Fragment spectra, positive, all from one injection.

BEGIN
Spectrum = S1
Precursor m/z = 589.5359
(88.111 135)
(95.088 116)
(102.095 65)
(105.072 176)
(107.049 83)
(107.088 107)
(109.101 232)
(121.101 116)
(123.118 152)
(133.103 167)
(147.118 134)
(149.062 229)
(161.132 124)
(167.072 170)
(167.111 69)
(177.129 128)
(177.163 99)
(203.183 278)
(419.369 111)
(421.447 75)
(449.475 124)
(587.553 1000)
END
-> Best ion formula, uncertain: C37H69N2O3+. Another ion of the same compound would help confirm this. Much of the strong signal is not assigned to this ion. RT 1200 s.

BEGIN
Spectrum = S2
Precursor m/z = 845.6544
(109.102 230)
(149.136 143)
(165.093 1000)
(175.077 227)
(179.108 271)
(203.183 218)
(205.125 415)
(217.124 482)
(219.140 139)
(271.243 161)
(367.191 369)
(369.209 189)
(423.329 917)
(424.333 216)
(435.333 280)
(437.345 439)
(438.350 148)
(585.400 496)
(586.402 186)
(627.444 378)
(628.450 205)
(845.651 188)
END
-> The ion at 423.329 would be the monomer if this is a proton-bound dimer. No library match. No confident formula. Small ions: 109.102 C8H13+. RT 1200 s.

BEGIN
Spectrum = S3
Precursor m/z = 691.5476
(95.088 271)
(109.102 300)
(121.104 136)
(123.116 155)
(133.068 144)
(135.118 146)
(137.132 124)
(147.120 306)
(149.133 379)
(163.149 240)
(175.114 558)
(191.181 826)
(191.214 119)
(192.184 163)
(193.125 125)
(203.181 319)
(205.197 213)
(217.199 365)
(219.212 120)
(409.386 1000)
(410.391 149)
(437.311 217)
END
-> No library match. No confident formula. Small ions: 163.149 C12H19+, 135.118 C10H15+, 109.102 C8H13+. RT 1200 s.

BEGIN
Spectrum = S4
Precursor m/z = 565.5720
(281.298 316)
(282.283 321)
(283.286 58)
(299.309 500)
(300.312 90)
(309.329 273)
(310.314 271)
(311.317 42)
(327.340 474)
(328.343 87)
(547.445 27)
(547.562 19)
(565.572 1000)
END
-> The ion is C36H73N2O2+. A better scan would help confirm this. Much of the strong signal is not assigned to this ion. RT 1200 s.

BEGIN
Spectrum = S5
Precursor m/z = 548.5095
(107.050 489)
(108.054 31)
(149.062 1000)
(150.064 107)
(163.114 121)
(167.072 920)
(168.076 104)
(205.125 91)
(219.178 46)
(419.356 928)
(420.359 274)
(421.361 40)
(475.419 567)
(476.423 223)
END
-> The ion is C35H66NO3+. A better scan would help confirm this. RT 1201 s.

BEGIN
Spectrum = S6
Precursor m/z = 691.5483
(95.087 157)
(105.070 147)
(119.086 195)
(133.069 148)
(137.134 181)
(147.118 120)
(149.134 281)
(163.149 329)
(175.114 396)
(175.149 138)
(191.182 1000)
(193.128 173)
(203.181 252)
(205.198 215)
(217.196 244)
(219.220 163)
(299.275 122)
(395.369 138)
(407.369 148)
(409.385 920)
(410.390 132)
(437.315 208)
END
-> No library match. No confident formula. Small ions: 163.149 C12H19+, 137.134 C10H17+, 95.087 C7H11+. RT 1202 s.

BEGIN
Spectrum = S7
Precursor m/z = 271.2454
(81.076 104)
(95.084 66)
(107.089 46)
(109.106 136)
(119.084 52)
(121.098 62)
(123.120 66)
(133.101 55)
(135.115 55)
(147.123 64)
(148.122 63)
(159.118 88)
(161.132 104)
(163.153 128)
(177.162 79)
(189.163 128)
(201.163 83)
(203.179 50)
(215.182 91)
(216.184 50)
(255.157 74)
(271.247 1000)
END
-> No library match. No confident formula. Neutral losses: C4H8 to 215.182. RT 1202 s.

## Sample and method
Source given for the study: eudicotyledons
Mass spectrometer: Maxis II q-TOF
Preparation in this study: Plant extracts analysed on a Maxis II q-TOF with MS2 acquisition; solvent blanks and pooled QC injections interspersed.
Material: stem
Project: Various plant parts
Keywords: Euphorbia, LC-MS
MassIVE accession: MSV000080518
